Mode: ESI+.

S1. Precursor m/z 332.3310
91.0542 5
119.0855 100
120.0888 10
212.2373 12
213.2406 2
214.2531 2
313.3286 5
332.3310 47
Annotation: [M]+ of C23H42N; probably dodecyl-[(4-ethylphenyl)methyl]-dimethylazanium, CCCCCCCCCCCC[N+](C)(C)Cc1ccc(CC)cc1 or a near isomer. Likely class: Benzene and substituted derivatives. Estimated probability 0.72. Elutes at 6.8 min.
Assigned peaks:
332.3310: C23H42N+ (precursor)
212.2373: C14H30N+
119.0855: C9H11+
91.0542: C7H7+
Structure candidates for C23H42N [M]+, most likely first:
dodecyl-[(4-ethylphenyl)methyl]-dimethylazanium, CCCCCCCCCCCC[N+](C)(C)Cc1ccc(CC)cc1 0.72
not listed 0.28

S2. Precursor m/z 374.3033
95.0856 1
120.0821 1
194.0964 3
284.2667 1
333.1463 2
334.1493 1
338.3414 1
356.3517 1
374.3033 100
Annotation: Best ion formula, uncertain: C24H40NO2+. A better scan would help confirm this. Elutes at 7.1 min.

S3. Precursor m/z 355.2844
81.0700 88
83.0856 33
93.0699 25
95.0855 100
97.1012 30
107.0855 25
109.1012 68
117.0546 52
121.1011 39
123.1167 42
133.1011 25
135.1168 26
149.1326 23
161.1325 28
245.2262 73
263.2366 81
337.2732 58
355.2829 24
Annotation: Likely formula C21H38O4 ([M+H]+, ion C21H39O4+). Estimated probability 0.95. Elutes at 6.8 min.
Assigned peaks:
355.2829: C21H39O4+ (precursor)
337.2732: C21H37O3+ loss of H2O
263.2366: C18H31O+ loss of C3H8O3
245.2262: C18H29+
161.1325: C12H17+
149.1326: C11H17+
133.1011: C10H13+
117.0546: C5H9O3+
109.1012: C8H13+
107.0855: C8H11+
97.1012: C7H13+
95.0855: C7H11+
93.0699: C7H9+
83.0856: C6H11+
81.0700: C6H9+

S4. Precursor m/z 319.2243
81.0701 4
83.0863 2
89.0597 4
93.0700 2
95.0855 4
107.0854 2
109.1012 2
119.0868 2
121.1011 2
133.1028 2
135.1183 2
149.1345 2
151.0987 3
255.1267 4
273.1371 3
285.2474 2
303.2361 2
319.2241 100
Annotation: Best ion formula, uncertain: C18H32NaO3+. Estimated probability 0.78. Elutes at 6.5 min.
Assigned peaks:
319.2241: C18H32NaO3+ (precursor)
109.1012: C8H13+
107.0854: C8H11+
95.0855: C7H11+
93.0700: C7H9+
83.0863: C6H11+
81.0701: C6H9+

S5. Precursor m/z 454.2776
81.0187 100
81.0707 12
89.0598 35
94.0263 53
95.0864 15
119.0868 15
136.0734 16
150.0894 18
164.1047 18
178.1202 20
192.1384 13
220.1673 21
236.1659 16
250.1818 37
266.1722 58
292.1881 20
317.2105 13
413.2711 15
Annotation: Best ion formula, uncertain: C22H41NNaO7+. Estimated probability 0.59. Elutes at 7.0 min.
Assigned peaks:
292.1881: C15H27NNaO3+
266.1722: C13H25NNaO3+
250.1818: C15H24NO2+
236.1659: C14H22NO2+
220.1673: C12H23NNaO+
192.1384: C12H18NO+
178.1202: C9H17NNaO+
164.1047: C8H15NNaO+
150.0894: C7H13NNaO+
136.0734: C6H11NNaO+
95.0864: C7H11+
94.0263: C3H5NNaO+
89.0598: C4H9O2+
81.0707: C6H9+
81.0187: CH5O4+

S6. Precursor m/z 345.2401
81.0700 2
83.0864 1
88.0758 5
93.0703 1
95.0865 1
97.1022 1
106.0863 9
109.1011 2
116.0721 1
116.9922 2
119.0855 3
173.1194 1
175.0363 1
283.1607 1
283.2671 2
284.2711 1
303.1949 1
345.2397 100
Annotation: The ion is C20H34NaO3+. This ion alone may not settle the call. Elutes at 6.6 min.

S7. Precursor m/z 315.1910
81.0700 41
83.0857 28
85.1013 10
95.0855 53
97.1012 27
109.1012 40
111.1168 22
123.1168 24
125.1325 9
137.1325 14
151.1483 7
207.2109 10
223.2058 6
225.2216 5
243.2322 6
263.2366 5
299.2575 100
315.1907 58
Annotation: By mass alone: 151.1483 C11H19+, 137.1325 C10H17+, 125.1325 C9H17+, 111.1168 C8H15+, 109.1012 C8H13+, 97.1012 C7H13+, 95.0855 C7H11+, 85.1013 C6H13+, 83.0857 C6H11+, 81.0700 C6H9+. Elutes at 6.7 min.

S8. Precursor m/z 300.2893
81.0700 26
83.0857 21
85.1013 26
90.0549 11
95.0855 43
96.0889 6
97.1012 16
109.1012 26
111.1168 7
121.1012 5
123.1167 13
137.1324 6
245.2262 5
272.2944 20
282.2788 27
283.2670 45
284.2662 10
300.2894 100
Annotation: The ion is C18H38NO2+. Likely class: Organonitrogen compounds. Estimated probability 1.00. Elutes at 6.9 min.
Assigned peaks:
300.2894: C18H38NO2+ (precursor)
282.2788: C18H36NO+ loss of H2O
272.2944: C17H38NO+ loss of CO
137.1324: C10H17+
111.1168: C8H15+
109.1012: C8H13+
97.1012: C7H13+
95.0855: C7H11+
90.0549: C3H8NO2+
85.1013: C6H13+
83.0857: C6H11+
81.0700: C6H9+

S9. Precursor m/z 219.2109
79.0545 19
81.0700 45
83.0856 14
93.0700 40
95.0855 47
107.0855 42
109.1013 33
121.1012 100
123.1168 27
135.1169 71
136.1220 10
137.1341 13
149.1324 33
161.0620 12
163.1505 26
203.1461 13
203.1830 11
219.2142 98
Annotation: Formula candidates: C16H27+ 0.62. Under C16H27+: fragments: 149.1324 C11H17+, 109.1013 C8H13+, 107.0855 C8H11+, 95.0855 C7H11+, 93.0700 C7H9+, 83.0856 C6H11+, 81.0700 C6H9+, 79.0545 C6H7+. Elutes at 6.6 min.

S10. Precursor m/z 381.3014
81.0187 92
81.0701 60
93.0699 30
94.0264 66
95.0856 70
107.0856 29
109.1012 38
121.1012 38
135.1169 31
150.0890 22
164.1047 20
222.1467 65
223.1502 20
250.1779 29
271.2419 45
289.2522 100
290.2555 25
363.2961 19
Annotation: Probably MG 20:3, C23H40O4, as [M+H]+. Estimated probability 0.74. Elutes at 7.1 min.
Assigned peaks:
289.2522: C20H33O+ loss of C3H8O3
271.2419: C20H31+
109.1012: C8H13+
107.0856: C8H11+
95.0856: C7H11+
93.0699: C7H9+
81.0701: C6H9+
81.0187: CH5O4+

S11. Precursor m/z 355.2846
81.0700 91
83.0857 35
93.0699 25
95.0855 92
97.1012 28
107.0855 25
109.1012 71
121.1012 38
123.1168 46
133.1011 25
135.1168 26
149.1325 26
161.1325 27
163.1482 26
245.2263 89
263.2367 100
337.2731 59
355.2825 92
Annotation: Likely formula C21H38O4 ([M+H]+, ion C21H39O4+). Estimated probability 0.95. Elutes at 6.9 min.
Assigned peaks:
355.2825: C21H39O4+ (precursor)
337.2731: C21H37O3+ loss of H2O
263.2367: C18H31O+ loss of C3H8O3
245.2263: C18H29+
163.1482: C12H19+
161.1325: C12H17+
149.1325: C11H17+
133.1011: C10H13+
109.1012: C8H13+
107.0855: C8H11+
97.1012: C7H13+
95.0855: C7H11+
93.0699: C7H9+
83.0857: C6H11+
81.0700: C6H9+

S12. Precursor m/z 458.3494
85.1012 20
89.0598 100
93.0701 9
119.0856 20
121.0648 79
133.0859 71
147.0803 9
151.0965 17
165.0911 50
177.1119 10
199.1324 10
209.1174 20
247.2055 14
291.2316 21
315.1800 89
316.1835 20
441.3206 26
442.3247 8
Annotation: Tentatively CCCCCCCCCc1ccc(OCCOCCOCCOCCOCCO)cc1 or a related isomer (C25H44O6, [M+NH4]+). Likely class: Benzene and substituted derivatives. Estimated probability 0.51. Elutes at 6.6 min.
Assigned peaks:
441.3206: C25H45O6+ loss of NH3
315.1800: C16H27O6+
247.2055: C17H27O+
209.1174: C12H17O3+
199.1324: C11H19O3+
165.0911: C10H13O2+
151.0965: C6H15O4+
147.0803: C10H11O+
121.0648: C8H9O+
119.0856: C9H11+
93.0701: C7H9+
85.1012: C6H13+
Structure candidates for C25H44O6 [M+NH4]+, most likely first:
CCCCCCC(C)(C)c1ccc(OCCOCCOCCOCCOCCO)cc1 0.28
CCCCCCCCCc1ccc(OCCOCCOCCOCCOCCO)cc1 0.14
not listed 0.58

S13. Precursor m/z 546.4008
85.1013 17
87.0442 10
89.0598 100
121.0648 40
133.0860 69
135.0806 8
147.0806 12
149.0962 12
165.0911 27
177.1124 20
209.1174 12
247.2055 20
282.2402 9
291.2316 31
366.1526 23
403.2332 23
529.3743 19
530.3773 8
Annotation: Tentatively CCCCCCCCCc1ccc(OCCOCCOCCOCCOCCOCCOCCO)cc1 or a related isomer (C29H52O8, [M+NH4]+). Likely class: Benzene and substituted derivatives. Estimated probability 0.52. Elutes at 6.5 min.
Assigned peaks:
529.3743: C29H53O8+ loss of NH3
403.2332: C20H35O8+
291.2316: C19H31O2+
247.2055: C17H27O+
209.1174: C12H17O3+
165.0911: C10H13O2+
149.0962: C10H13O+
147.0806: C10H11O+
135.0806: C9H11O+
121.0648: C8H9O+
87.0442: C4H7O2+
85.1013: C6H13+
Structure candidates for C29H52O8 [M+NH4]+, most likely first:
CCCCCCCCCc1ccc(OCCOCCOCCOCCOCCOCCOCCO)cc1 0.22
CCCCCCC(C)(C)c1ccc(OCCOCCOCCOCCOCCOCCOCCO)cc1 0.18
not listed 0.60

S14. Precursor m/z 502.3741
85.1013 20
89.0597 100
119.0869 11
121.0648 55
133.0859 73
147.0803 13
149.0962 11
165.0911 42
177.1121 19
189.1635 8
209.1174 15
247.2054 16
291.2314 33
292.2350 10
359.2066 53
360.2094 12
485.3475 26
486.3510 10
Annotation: Tentatively CCCCCCCCCc1ccc(OCCOCCOCCOCCOCCOCCO)cc1 or a related isomer (C27H48O7, [M+NH4]+). Likely class: Benzene and substituted derivatives. Estimated probability 0.51. Elutes at 6.5 min.
Assigned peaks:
485.3475: C27H49O7+ loss of NH3
359.2066: C18H31O7+
247.2054: C17H27O+
209.1174: C12H17O3+
189.1635: C14H21+
165.0911: C10H13O2+
149.0962: C10H13O+
147.0803: C10H11O+
121.0648: C8H9O+
85.1013: C6H13+
Structure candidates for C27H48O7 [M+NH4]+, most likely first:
CCCCCCC(C)(C)c1ccc(OCCOCCOCCOCCOCCOCCO)cc1 0.21
CCCCCCCCCc1ccc(OCCOCCOCCOCCOCCOCCO)cc1 0.14
not listed 0.65

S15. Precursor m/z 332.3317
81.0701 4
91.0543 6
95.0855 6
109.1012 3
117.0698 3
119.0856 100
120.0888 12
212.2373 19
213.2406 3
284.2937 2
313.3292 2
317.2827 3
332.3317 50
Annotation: [M]+ of C23H42N; probably dodecyl-[(4-ethylphenyl)methyl]-dimethylazanium, CCCCCCCCCCCC[N+](C)(C)Cc1ccc(CC)cc1 or a near isomer. Likely class: Benzene and substituted derivatives. Estimated probability 0.70. Elutes at 6.6 min.
Assigned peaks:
332.3317: C23H42N+ (precursor)
212.2373: C14H30N+
119.0856: C9H11+
95.0855: C7H11+
91.0543: C7H7+
81.0701: C6H9+
Structure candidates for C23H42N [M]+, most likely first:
dodecyl-[(4-ethylphenyl)methyl]-dimethylazanium, CCCCCCCCCCCC[N+](C)(C)Cc1ccc(CC)cc1 0.70
not listed 0.30

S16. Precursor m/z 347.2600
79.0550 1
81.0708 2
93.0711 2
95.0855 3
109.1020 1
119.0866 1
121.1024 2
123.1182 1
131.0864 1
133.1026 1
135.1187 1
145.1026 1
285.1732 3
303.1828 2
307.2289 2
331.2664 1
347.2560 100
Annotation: The ion is C22H35O3+. A better scan would help confirm this. Elutes at 7.0 min.

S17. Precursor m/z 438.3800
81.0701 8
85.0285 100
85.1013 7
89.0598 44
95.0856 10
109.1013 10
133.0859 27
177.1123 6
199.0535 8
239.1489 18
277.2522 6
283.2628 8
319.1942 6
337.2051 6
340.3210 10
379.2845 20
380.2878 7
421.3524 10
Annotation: Tentatively 2-[2-[2-[2-(2-tridecoxyethoxy)ethoxy]ethoxy]ethoxy]ethanol, CCCCCCCCCCCCCOCCOCCOCCOCCOCCO or a related isomer (C23H48O6, [M+NH4]+). Estimated probability 0.50. Elutes at 7.0 min.
Assigned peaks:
421.3524: C23H49O6+ loss of NH3
340.3210: C21H42NO2+ loss of C2H10O4
239.1489: C10H23O6+
109.1013: C8H13+
95.0856: C7H11+
85.1013: C6H13+
85.0285: C4H5O2+
81.0701: C6H9+
Structure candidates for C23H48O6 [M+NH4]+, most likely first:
2-[2-[2-[2-(2-tridecoxyethoxy)ethoxy]ethoxy]ethoxy]ethanol, CCCCCCCCCCCCCOCCOCCOCCOCCOCCO 0.28
CCCCCCCCCCCC(C)OCCOCCOCCOCCOCCO (in silico) 0.03
not listed 0.69

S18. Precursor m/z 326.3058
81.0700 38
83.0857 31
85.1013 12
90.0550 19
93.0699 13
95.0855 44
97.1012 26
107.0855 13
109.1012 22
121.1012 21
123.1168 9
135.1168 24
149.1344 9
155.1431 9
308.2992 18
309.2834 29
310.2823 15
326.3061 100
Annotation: A weak lead: NAE 18:1, C20H39NO2, [M+H]+. Estimated probability 0.51. Elutes at 7.0 min.
Assigned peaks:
326.3061: C20H40NO2+ (precursor)
155.1431: C10H19O+
109.1012: C8H13+
107.0855: C8H11+
97.1012: C7H13+
95.0855: C7H11+
93.0699: C7H9+
90.0550: C3H8NO2+
85.1013: C6H13+
83.0857: C6H11+
81.0700: C6H9+

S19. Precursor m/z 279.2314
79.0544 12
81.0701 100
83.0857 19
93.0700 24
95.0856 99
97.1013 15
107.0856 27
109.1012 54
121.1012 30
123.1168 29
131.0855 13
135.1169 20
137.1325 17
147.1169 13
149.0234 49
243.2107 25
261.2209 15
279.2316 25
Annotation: Probably FA 18:3, C18H30O2, as [M+H]+. Estimated probability 0.82. Elutes at 7.1 min.
Assigned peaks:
279.2316: C18H31O2+ (precursor)
261.2209: C18H29O+ loss of H2O
243.2107: C18H27+ loss of 2 H2O
147.1169: C11H15+
137.1325: C10H17+
131.0855: C10H11+
109.1012: C8H13+
107.0856: C8H11+
97.1013: C7H13+
95.0856: C7H11+
93.0700: C7H9+
83.0857: C6H11+
81.0701: C6H9+
79.0544: C6H7+

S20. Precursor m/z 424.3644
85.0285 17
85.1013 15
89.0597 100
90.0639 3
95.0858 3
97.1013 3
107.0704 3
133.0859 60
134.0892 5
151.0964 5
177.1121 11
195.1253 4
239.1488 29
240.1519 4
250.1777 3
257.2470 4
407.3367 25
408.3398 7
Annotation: Tentatively Laureth-5, CCCCCCCCCCCCOCCOCCOCCOCCOCCO or a related isomer (C22H46O6, [M+NH4]+). Likely class: Organooxygen compounds. Estimated probability 0.62. Elutes at 6.7 min.
Assigned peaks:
407.3367: C22H47O6+ loss of NH3
239.1488: C10H23O6+
151.0964: C6H15O4+
85.1013: C6H13+
85.0285: C4H5O2+
Structure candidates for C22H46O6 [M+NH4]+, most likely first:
Laureth-5, CCCCCCCCCCCCOCCOCCOCCOCCOCCO 0.62
not listed 0.38

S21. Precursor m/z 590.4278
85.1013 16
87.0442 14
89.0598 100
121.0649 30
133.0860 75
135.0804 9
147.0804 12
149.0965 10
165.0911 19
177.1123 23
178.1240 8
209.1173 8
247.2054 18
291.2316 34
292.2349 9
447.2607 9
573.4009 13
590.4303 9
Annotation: Tentatively CCCCCCCCCc1ccc(OCCOCCOCCOCCOCCOCCOCCOCCO)cc1 or a related isomer (C31H56O9, [M+NH4]+). Likely class: Phenol ethers. Estimated probability 0.52. Elutes at 6.5 min.
Assigned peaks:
590.4303: C31H60NO9+ (precursor)
573.4009: C31H57O9+ loss of NH3
447.2607: C22H39O9+
291.2316: C19H31O2+
247.2054: C17H27O+
209.1173: C12H17O3+
165.0911: C10H13O2+
149.0965: C10H13O+
147.0804: C10H11O+
135.0804: C9H11O+
121.0649: C8H9O+
87.0442: C4H7O2+
85.1013: C6H13+
Structure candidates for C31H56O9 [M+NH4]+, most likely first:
CCCCCCCCCc1ccc(OCCOCCOCCOCCOCCOCCOCCOCCO)cc1 0.30
CCCCCCC(C)(C)c1ccc(OCCOCCOCCOCCOCCOCCOCCOCCO)cc1 0.20
not listed 0.50

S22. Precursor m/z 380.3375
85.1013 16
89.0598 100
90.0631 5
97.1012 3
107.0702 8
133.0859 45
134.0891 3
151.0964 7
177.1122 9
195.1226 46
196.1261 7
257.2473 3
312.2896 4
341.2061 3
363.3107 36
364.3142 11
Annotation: [M+NH4]+ of C20H42O5; probably 3,6,9,12-Tetraoxatetracosan-1-ol, CCCCCCCCCCCCOCCOCCOCCOCCO or a near isomer. Likely class: Organooxygen compounds. Estimated probability 0.71. Elutes at 6.7 min.
Assigned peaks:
363.3107: C20H43O5+ loss of NH3
312.2896: C19H38NO2+ loss of CH8O3
195.1226: C8H19O5+
151.0964: C6H15O4+
107.0702: C4H11O3+
85.1013: C6H13+
Structure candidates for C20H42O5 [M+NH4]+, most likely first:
3,6,9,12-Tetraoxatetracosan-1-ol, CCCCCCCCCCCCOCCOCCOCCOCCO 0.71
2-[2-[2-[2-(3-methylundecoxy)ethoxy]ethoxy]ethoxy]ethanol, CCCCCCCCC(C)CCOCCOCCOCCOCCO 0.06
not listed 0.23

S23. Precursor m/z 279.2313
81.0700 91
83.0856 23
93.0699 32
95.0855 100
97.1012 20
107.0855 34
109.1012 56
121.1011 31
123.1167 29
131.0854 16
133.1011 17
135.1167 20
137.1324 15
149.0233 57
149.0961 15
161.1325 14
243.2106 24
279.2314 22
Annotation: The ion is C18H31O2+. Likely class: Fatty Acyls. Estimated probability 1.00. Elutes at 7.0 min.
Assigned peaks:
279.2314: C18H31O2+ (precursor)
243.2106: C18H27+ loss of 2 H2O
161.1325: C12H17+
149.0961: C10H13O+
137.1324: C10H17+
133.1011: C10H13+
131.0854: C10H11+
109.1012: C8H13+
107.0855: C8H11+
97.1012: C7H13+
95.0855: C7H11+
93.0699: C7H9+
83.0856: C6H11+
81.0700: C6H9+

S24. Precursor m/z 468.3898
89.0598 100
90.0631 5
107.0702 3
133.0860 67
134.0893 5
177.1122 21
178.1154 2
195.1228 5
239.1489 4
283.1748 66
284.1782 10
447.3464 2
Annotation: Likely formula C24H50O7 ([M+NH4]+, ion C24H54NO7+). Likely class: Organooxygen compounds. Estimated probability 0.84. Elutes at 6.5 min.
Assigned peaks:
283.1748: C12H27O7+
239.1489: C10H23O6+
195.1228: C8H19O5+
Structure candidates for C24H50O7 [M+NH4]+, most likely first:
Hexaethylene glycol monododecyl ether, CCCCCCCCCCCCOCCOCCOCCOCCOCCOCCO 0.36
CCCCCCCCCCC(C)OCCOCCOCCOCCOCCOCCO (in silico) 0.05
not listed 0.59

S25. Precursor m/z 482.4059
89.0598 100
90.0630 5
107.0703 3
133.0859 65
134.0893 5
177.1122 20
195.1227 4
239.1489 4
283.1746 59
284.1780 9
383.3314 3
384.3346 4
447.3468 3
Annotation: Likely formula C25H52O7 ([M+NH4]+, ion C25H56NO7+). Likely class: Organooxygen compounds. Estimated probability 0.88. Elutes at 6.8 min.
Assigned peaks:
283.1746: C12H27O7+
195.1227: C8H19O5+
Structure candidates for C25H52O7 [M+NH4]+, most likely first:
CCCCCCCCCCCCCOCCOCCOCCOCCOCCOCCO 0.27
CCCCCCCCCCCC(C)OCCOCCOCCOCCOCCOCCO (in silico) 0.08
not listed 0.65

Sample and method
Organisms in the study include: Homo sapiens, Propionibacterium acnes
Instrument: Q Exactive
Preparation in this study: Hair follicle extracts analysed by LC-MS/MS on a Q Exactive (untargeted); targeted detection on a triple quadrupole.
Title: hair follicles propimycin detection
Accession: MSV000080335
